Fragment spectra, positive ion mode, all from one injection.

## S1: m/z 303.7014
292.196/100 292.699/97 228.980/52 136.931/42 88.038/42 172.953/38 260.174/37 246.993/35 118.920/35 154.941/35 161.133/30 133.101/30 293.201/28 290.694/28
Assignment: No confident formula. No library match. Eluted at 502 s.

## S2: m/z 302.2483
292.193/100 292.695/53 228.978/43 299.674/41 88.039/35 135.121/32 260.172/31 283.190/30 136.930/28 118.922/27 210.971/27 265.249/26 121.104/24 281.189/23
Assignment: Tentative composition C20H32NO+. Some main peaks are unassigned, so the spectrum may be mixed. Eluted at 503 s.

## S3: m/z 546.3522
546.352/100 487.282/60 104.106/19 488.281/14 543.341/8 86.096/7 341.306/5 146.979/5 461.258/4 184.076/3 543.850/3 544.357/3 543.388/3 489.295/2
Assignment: A weak lead: LPC 18:0, C26H54NO7P, [M+Na]+. (p = 0.51). Eluted at 503 s.

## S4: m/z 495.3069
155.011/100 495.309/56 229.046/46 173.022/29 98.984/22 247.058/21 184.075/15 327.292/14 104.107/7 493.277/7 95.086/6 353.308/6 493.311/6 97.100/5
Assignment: Probably LPG O-18:2, C24H47O8P, as [M+H]+. (p = 0.70). Eluted at 504 s.

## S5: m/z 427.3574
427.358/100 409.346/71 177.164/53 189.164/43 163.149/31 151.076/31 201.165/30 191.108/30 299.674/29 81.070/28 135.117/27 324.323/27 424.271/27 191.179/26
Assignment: Precursor loses H2O to 409.346. Small ions: 163.149 C12H19+, 135.117 C10H15+, 81.070 C6H9+. Ranked ion formulas (unconfirmed): C29H47O2+ 0.91. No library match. Eluted at 505 s.

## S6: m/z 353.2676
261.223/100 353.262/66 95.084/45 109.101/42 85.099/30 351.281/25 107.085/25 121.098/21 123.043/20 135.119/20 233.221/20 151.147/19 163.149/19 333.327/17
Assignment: Small ions: 163.149 C12H19+, 121.098 C4H13N2O2+, 109.101 C8H13+. No confident formula. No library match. Eluted at 506 s.

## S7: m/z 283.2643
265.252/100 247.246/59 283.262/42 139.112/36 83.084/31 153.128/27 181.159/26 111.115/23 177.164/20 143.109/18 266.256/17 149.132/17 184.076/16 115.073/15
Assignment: Composition C18H35O2+; not identified further. Eluted at 509 s.

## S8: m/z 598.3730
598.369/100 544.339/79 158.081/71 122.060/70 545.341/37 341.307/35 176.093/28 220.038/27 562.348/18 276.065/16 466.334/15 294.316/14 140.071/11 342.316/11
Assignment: Precursor loses C5H8O4 to 466.334. Small ions: 140.071 C7H10NO2+. No confident formula. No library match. Eluted at 509 s.

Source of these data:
Organism or sample type: Mus musculus
Instrument: maXis
Extract: ethanol-water (9:1)
Treatment: normal chow diet
Health: NASH, CD8KO
Strain: C57Bl/6
Time: 6 months
Method: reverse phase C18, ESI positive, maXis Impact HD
Antibiotics: none
Material: feces
Genotype: Cd8a knockout
Data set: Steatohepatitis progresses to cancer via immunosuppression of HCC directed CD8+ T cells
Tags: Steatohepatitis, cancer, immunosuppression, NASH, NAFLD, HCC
